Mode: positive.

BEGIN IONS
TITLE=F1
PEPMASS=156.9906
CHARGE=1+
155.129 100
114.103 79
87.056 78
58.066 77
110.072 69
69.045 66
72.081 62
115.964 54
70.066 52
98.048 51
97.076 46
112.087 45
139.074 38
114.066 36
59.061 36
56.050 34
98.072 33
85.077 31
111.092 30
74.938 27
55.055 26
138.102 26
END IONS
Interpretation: No confident match or formula. Eluted at 331 s.

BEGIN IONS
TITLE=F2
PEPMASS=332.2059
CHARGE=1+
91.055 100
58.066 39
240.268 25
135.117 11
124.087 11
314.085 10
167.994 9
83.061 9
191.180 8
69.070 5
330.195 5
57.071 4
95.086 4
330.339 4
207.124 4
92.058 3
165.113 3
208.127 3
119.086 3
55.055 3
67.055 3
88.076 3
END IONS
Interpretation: Formula candidates: C16H30NO6+, score 0.59. Assuming C16H30NO6+: assigned ions: 191.180 C14H23+, 135.117 C10H15+, 95.086 C7H11+, 91.055 C7H7+, 69.070 C5H9+, 58.066 C3H8N+, 57.071 C4H9+. Eluted at 331 s.

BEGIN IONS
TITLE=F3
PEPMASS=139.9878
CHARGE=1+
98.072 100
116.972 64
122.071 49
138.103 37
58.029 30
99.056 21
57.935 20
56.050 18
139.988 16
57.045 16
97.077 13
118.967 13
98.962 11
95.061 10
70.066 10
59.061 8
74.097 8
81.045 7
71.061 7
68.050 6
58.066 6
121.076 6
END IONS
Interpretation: Reads as inorganic or metal-containing ion. This scan alone may not settle the call. Eluted at 331 s.

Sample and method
Species: Mus musculus
Mass spectrometer: Q Exactive
Study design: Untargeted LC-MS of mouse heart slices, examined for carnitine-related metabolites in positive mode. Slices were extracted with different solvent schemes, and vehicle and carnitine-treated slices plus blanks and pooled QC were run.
Method: C8 column, positive mode, Q Exactive
Material: heart slices
Extract: methanol-water (1:1)
Latitude and longitude as deposited: 35.19 N, 97.44 W
Title: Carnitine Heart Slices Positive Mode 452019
